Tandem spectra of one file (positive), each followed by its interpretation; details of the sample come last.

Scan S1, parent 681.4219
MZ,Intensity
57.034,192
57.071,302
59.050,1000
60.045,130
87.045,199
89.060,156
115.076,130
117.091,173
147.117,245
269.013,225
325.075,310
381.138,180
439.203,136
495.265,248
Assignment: By mass alone: 117.091 C6H13O2+, 115.076 C6H11O2+, 89.060 C4H9O2+, 87.045 C4H7O2+, 60.045 C2H6NO+, 59.050 C3H7O+, 57.071 C4H9+, 57.034 C3H5O+. Commonly read as 89.060 (polyethylene glycol unit), though other structures fit. Retention time: 3863 s.

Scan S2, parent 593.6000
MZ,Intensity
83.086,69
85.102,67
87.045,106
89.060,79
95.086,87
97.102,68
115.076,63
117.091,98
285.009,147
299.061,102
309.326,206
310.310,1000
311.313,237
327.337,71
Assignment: By mass alone: 117.091 C6H13O2+, 115.076 C6H11O2+, 97.102 C7H13+, 95.086 C7H11+, 89.060 C4H9O2+, 87.045 C4H7O2+, 85.102 C6H13+, 83.086 C6H11+. Retention time: 3858 s.

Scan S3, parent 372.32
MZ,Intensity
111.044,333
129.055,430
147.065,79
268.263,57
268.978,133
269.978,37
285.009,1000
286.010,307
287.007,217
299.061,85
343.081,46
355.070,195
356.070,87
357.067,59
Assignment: By mass alone: 129.055 C6H9O3+, 111.044 C6H7O2+. Retention time: 3851 s.

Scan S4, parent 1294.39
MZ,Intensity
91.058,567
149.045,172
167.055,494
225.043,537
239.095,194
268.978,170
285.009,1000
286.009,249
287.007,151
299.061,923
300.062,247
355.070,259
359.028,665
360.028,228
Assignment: Likely siloxane background ion. Retention time: 3861 s.

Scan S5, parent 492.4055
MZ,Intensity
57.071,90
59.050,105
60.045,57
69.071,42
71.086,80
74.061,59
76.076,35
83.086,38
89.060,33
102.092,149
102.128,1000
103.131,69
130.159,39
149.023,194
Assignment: By mass alone: 102.128 C6H16N+, 102.092 C5H12NO+, 74.061 C3H8NO+, 71.086 C5H11+, 60.045 C2H6NO+, 59.050 C3H7O+, 57.071 C4H9+. Retention time: 3859 s.

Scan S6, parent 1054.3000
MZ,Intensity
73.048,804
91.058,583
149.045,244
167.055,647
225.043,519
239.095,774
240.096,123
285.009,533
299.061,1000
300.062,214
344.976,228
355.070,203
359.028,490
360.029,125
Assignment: Likely siloxane background ion. Retention time: 3865 s.

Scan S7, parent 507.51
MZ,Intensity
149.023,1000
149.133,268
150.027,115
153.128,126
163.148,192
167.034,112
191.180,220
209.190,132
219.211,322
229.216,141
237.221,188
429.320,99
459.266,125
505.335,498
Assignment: By mass alone: 163.148 C12H19+, 153.128 C10H17O+, 149.133 C11H17+. Retention time: 3855 s.

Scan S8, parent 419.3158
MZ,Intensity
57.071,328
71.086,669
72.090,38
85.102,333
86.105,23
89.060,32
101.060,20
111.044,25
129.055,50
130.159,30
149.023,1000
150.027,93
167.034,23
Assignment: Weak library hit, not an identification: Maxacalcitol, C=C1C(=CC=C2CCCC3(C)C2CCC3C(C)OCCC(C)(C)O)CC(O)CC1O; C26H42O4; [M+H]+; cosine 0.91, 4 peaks. By mass alone: 129.055 C6H9O3+, 85.102 C6H13+, 71.086 C5H11+, 57.071 C4H9+. Retention time: 3852 s.

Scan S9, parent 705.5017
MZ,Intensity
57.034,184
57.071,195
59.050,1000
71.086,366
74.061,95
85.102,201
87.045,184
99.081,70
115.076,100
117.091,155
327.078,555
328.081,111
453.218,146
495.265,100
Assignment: By mass alone: 117.091 C6H13O2+, 115.076 C6H11O2+, 99.081 C6H11O+, 87.045 C4H7O2+, 85.102 C6H13+, 74.061 C3H8NO+, 71.086 C5H11+, 59.050 C3H7O+, 57.071 C4H9+, 57.034 C3H5O+. Retention time: 3850 s.

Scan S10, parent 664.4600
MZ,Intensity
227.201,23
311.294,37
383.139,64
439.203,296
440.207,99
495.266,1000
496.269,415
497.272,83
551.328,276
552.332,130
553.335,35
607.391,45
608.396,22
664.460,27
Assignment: Ion formula probably C42H64O4P+. The selected precursor is its M+1 isotope peak. Retention time: 3855 s.

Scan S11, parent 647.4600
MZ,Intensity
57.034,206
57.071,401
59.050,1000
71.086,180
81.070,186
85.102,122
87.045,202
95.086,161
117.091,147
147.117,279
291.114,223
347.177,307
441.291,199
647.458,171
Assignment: By mass alone: 117.091 C6H13O2+, 95.086 C7H11+, 87.045 C4H7O2+, 85.102 C6H13+, 81.070 C6H9+, 71.086 C5H11+, 59.050 C3H7O+. Retention time: 3851 s.

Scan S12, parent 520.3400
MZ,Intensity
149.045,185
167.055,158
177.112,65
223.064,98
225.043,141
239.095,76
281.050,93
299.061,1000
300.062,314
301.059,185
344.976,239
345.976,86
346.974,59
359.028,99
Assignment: Likely siloxane background ion. Retention time: 3860 s.

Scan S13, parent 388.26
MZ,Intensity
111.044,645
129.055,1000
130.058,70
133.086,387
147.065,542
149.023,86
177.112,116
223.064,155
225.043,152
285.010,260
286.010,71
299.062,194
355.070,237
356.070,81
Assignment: By mass alone: 129.055 C6H9O3+, 111.044 C6H7O2+. Retention time: 3852 s.

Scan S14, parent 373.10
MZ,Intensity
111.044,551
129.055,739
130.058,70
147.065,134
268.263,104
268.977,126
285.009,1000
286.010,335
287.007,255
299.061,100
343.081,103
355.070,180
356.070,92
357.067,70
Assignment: Probably not a sample metabolite as such: magnesium adduct ion, MgC18H18N2O4Na+. Retention time: 3851 s.

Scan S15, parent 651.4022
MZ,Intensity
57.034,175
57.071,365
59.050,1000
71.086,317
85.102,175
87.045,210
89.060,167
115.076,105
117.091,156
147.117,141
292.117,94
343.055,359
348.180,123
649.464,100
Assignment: By mass alone: 147.117 C11H15+, 117.091 C6H13O2+, 115.076 C6H11O2+, 89.060 C4H9O2+, 87.045 C4H7O2+, 85.102 C6H13+, 71.086 C5H11+, 59.050 C3H7O+, 57.071 C4H9+, 57.034 C3H5O+. Commonly read as 89.060 (polyethylene glycol unit), though other structures fit. Retention time: 3860 s.

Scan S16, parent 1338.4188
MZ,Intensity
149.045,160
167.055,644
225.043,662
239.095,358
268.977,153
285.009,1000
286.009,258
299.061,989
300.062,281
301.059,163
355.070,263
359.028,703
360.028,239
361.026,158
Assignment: Likely siloxane background ion. Retention time: 3860 s.

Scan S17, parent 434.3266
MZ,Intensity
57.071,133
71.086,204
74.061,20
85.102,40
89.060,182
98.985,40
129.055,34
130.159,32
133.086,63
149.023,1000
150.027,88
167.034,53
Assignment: By mass alone: 89.060 C4H9O2+, 71.086 C5H11+, 57.071 C4H9+. Commonly read as 89.060 (polyethylene glycol unit), though other structures fit. Retention time: 3859 s.

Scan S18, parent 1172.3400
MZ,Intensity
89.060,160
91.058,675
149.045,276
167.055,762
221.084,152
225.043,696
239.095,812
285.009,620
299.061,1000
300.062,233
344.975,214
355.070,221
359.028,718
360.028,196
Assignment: Likely siloxane background ion. Retention time: 3865 s.

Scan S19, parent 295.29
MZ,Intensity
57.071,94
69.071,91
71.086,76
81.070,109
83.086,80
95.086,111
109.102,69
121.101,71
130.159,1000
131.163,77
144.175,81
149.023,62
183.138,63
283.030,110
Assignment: By mass alone: 95.086 C7H11+, 83.086 C6H11+, 81.070 C6H9+, 71.086 C5H11+, 69.071 C5H9+, 57.071 C4H9+. Retention time: 3853 s.

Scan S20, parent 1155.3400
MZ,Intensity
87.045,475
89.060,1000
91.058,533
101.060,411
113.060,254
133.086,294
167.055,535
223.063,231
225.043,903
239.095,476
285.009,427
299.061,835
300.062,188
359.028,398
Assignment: By mass alone: 113.060 C6H9O2+, 101.060 C5H9O2+, 89.060 C4H9O2+, 87.045 C4H7O2+. Commonly read as 89.060 (polyethylene glycol unit), though other structures fit. Retention time: 3864 s.

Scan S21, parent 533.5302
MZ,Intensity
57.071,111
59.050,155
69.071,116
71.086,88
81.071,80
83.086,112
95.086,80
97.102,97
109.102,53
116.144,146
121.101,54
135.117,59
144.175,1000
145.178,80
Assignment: By mass alone: 144.175 C9H22N+, 135.117 C10H15+, 121.101 C9H13+, 116.144 C7H18N+, 109.102 C8H13+, 97.102 C7H13+, 95.086 C7H11+, 83.086 C6H11+, 81.071 C6H9+, 71.086 C5H11+, 69.071 C5H9+, 59.050 C3H7O+, 57.071 C4H9+. Retention time: 3851 s.

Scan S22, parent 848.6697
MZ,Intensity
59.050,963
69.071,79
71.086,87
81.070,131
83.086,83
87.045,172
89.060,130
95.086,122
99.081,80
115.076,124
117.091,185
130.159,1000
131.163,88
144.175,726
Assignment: By mass alone: 144.175 C9H22N+, 130.159 C8H20N+, 117.091 C6H13O2+, 115.076 C6H11O2+, 99.081 C6H11O+, 95.086 C7H11+, 89.060 C4H9O2+, 87.045 C4H7O2+, 83.086 C6H11+, 81.070 C6H9+, 71.086 C5H11+, 69.071 C5H9+, 59.050 C3H7O+. Retention time: 3858 s.

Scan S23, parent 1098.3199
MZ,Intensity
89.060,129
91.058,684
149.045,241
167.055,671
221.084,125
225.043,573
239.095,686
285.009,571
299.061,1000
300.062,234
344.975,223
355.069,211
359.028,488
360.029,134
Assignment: Likely siloxane background ion. Retention time: 3866 s.

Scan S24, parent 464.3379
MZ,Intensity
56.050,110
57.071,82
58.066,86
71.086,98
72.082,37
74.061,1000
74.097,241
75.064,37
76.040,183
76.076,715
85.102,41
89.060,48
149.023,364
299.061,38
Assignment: By mass alone: 76.076 C3H10NO+, 76.040 C2H6NO2+, 74.097 C4H12N+, 74.061 C3H8NO+, 71.086 C5H11+, 58.066 C3H8N+. Retention time: 3859 s.

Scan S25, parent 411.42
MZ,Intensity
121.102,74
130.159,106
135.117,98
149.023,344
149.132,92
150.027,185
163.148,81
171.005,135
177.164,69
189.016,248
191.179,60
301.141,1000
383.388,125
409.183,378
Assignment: By mass alone: 163.148 C12H19+, 149.132 C11H17+, 135.117 C10H15+, 130.159 C8H20N+, 121.102 C9H13+. Retention time: 3849 s.

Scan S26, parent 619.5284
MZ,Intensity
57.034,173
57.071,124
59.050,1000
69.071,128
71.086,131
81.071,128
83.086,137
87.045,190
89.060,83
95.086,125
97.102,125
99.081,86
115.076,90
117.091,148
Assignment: By mass alone: 117.091 C6H13O2+, 115.076 C6H11O2+, 99.081 C6H11O+, 97.102 C7H13+, 95.086 C7H11+, 89.060 C4H9O2+, 87.045 C4H7O2+, 83.086 C6H11+, 81.071 C6H9+, 71.086 C5H11+, 69.071 C5H9+, 59.050 C3H7O+. Retention time: 3854 s.

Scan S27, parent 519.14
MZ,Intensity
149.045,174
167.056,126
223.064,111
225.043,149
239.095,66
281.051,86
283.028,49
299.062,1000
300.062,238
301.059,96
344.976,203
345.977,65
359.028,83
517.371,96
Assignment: Likely siloxane background ion. Retention time: 3853 s.

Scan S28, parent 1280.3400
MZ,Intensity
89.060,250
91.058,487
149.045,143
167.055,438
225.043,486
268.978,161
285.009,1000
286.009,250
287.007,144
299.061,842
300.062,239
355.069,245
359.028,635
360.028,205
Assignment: Likely siloxane background ion. Retention time: 3853 s.

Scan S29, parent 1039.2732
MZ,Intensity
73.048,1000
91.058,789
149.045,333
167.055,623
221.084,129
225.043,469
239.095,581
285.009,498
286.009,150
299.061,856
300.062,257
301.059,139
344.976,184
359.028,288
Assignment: Likely siloxane background ion. Retention time: 3865 s.

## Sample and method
Organism or sample type: Theonella swinhoei
Acquired on: Q Exactive
Preparation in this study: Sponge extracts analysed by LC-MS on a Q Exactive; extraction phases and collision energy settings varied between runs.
Dataset: Theonella swinhoei (white chemotype)
